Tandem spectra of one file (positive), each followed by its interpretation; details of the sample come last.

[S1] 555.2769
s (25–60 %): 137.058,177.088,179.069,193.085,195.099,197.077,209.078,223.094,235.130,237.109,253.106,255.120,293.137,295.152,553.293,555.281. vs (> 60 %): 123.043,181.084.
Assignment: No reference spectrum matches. Tentative formulas, best first: C26H44NaO11+ (96% of fragment height). Retention 674 s.

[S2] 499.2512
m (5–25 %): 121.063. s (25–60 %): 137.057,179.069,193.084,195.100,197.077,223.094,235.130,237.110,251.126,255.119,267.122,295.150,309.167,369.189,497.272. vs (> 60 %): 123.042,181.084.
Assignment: Best ion formula, uncertain: C23H40NaO10+. A better scan would help confirm this. (p = 0.67). Retention 689 s.
Fragment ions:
  309.167: C15H26NaO5+

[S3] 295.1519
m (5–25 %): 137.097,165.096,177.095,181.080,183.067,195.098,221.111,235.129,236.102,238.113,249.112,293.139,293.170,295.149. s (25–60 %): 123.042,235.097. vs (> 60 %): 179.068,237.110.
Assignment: Best ion formula, uncertain: C14H24NaO5+. (p = 0.80). Retention 674 s.
Chance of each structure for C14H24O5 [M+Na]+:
  0.16 1,2-bis[(4S)-2,2-dimethyl-1,3-dioxolan-4-yl]but-3-en-2-ol, C=CC(O)(CC1COC(C)(C)O1)C1COC(C)(C)O1
  0.84 none of these
Fragment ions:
  249.112: C12H18NaO4+
  137.097: C9H13O+

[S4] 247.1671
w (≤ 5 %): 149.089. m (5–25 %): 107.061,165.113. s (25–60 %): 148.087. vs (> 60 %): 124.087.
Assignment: Best ion formula, uncertain: C12H19N6+. (p = 0.74). Retention 677 s.
Fragment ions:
  165.113: C8H13N4+
  148.087: C8H10N3+
  124.087: C6H10N3+
  107.061: C6H7N2+

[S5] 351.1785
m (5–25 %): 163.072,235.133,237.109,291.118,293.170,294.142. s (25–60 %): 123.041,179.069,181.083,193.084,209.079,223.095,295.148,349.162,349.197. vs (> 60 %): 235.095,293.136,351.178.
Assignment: Likely formula C17H28O6 ([M+Na]+, ion C17H28NaO6+). (p = 0.81). Retention 698 s.
Fragment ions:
  351.178: precursor
  293.170: C15H26NaO4+
  293.136: C14H22NaO5+
  235.095: C11H16NaO4+

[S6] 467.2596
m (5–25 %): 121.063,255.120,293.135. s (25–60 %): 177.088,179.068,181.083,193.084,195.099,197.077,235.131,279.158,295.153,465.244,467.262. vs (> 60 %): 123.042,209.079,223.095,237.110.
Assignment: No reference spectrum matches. Formula: undetermined. Retention 672 s.

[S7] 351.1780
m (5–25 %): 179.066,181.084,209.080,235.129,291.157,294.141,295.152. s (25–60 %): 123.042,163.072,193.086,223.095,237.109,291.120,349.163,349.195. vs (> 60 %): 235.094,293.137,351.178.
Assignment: Likely formula C17H28O6 ([M+Na]+, ion C17H28NaO6+). (p = 0.81). Retention 664 s.
Fragment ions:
  351.178: precursor
  291.157: C15H24NaO4+
  291.120: C14H20NaO5+
  235.094: C11H16NaO4+

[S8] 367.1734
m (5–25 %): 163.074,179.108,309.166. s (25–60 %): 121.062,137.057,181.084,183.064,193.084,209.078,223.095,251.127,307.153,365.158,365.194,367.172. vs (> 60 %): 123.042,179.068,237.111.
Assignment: Likely formula C17H28O7 ([M+Na]+, ion C17H28NaO7+). A better scan would help confirm this. (p = 0.74). Retention 703 s.
Fragment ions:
  367.172: precursor
  309.166: C15H26NaO5+
  307.153: C15H24NaO5+

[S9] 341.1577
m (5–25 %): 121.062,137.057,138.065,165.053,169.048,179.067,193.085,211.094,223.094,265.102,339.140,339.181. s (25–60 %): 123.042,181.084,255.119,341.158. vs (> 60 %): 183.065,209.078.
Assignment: Best ion formula, uncertain: C15H26NaO7+. This ion alone may not settle the call. (p = 0.62). Retention 700 s.
Fragment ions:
  341.158: precursor
  211.094: C9H16NaO4+

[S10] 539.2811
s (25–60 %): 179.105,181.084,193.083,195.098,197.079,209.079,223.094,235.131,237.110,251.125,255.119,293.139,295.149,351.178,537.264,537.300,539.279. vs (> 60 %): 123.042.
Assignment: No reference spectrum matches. Tentative formulas, best first: C26H44NaO10+ (94% of fragment height). Retention 666 s.

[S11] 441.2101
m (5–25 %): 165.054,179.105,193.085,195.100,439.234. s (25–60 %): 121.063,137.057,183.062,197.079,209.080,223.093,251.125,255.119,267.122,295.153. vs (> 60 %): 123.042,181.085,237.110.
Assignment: Likely formula C20H34O9 ([M+Na]+, ion C20H34NaO9+). A better scan would help confirm this. (p = 0.78). Retention 669 s.

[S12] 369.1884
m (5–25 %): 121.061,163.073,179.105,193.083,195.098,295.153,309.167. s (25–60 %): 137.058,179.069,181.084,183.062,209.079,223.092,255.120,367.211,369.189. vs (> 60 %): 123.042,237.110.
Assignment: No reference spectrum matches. Tentative formulas, best first: C17H30NaO7+ (86% of fragment height). Losses from the precursor: C2H4O2 to 309.167. Retention 705 s.

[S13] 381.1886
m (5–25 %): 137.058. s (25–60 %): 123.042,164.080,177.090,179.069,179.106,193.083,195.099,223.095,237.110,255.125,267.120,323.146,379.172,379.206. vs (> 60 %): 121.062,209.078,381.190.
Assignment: Likely formula C18H30O7 ([M+Na]+, ion C18H30NaO7+). A better scan would help confirm this. (p = 0.88). Retention 680 s.
Fragment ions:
  381.190: precursor
  323.146: C15H24NaO6+

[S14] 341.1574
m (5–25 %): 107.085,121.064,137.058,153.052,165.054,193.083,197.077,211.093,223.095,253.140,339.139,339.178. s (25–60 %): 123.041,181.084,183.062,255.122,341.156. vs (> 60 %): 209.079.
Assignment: Best ion formula, uncertain: C15H26NaO7+. This spectrum alone may not be enough to confirm it. (p = 0.69). Retention 669 s.
Fragment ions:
  341.156: precursor
  211.093: C9H16NaO4+
  153.052: C6H10NaO3+
  107.085: C8H11+

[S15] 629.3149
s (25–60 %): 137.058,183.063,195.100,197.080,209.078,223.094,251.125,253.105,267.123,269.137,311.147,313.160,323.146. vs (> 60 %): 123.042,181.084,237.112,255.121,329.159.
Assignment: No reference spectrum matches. Tentative formulas, best first: C29H50NaO13+ (100% of fragment height). Retention 696 s.

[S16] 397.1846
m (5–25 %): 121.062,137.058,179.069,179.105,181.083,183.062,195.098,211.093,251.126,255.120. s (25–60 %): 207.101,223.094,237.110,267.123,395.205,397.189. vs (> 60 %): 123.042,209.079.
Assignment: Likely formula C18H30O8 ([M+Na]+, ion C18H30NaO8+). A better scan would help confirm this. (p = 0.81). Retention 694 s.
Fragment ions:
  211.093: C9H16NaO4+

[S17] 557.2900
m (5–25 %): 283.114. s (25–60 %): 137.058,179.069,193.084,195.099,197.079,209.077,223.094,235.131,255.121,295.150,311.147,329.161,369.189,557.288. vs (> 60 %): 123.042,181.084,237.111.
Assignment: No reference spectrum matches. Tentative formulas, best first: C26H46NaO11+ (100% of fragment height). Retention 685 s.

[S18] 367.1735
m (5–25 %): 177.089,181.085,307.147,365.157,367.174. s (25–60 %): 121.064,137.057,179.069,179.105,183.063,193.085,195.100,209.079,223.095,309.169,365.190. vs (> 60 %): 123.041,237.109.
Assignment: Likely formula C17H28O7 ([M+Na]+, ion C17H28NaO7+). A better scan would help confirm this. (p = 0.75). Retention 665 s.

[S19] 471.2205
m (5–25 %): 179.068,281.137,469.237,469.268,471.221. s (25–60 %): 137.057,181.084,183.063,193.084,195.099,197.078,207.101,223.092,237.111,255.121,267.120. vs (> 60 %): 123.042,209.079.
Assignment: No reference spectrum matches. Formula: undetermined. Retention 687 s.

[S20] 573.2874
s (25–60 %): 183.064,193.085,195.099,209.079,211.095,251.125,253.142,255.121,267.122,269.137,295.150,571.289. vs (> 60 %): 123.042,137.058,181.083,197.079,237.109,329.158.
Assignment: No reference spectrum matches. Tentative formulas, best first: C26H46NaO12+ (92% of fragment height). Retention 679 s.

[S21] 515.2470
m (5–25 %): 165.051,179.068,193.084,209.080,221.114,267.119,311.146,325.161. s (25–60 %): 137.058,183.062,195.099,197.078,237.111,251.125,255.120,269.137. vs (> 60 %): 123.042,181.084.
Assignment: Best ion formula, uncertain: C21H35N6O9+. This spectrum alone may not be enough to confirm it. (p = 0.62). Retention 679 s.

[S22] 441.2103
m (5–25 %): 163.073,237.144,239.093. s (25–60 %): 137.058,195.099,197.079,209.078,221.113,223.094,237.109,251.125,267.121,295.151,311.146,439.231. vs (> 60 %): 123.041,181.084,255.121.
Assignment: Likely formula C20H34O9 ([M+Na]+, ion C20H34NaO9+). A better scan would help confirm this. (p = 0.80). Retention 700 s.
Fragment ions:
  311.146: C14H24NaO6+

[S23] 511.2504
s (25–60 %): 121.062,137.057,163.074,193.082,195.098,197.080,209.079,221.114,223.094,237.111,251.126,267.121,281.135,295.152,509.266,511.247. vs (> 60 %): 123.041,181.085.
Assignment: Best ion formula, uncertain: C22H35N6O8+. This spectrum alone may not be enough to confirm it. (p = 0.68). Retention 668 s.
Chance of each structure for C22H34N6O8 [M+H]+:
  0.45 CC(NC(=O)C1CCCN1C(=O)CNC(=O)C1CC(O)CN1C(=O)C1CCCN1C(=O)CN)C(=O)O
  0.55 none of these

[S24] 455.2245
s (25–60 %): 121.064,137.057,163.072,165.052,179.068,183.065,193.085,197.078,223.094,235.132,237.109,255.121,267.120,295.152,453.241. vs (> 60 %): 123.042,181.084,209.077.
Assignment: Likely formula C21H36O9 ([M+Na]+, ion C21H36NaO9+). A better scan would help confirm this. (p = 0.74). Retention 684 s.

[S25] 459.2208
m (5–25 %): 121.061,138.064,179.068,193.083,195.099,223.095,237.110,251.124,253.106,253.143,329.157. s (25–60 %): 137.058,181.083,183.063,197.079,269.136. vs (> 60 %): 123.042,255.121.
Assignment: Best ion formula, uncertain: C20H36NaO10+. This ion alone may not settle the call. (p = 0.74). Retention 683 s.
Fragment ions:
  269.136: C12H22NaO5+
  253.106: C11H18NaO5+

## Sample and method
Mass spectrometer: maXis
Sample metadata: run type: blank; method: C18 UHPLC, Bruker maXis QTOF, positive mode
Dataset: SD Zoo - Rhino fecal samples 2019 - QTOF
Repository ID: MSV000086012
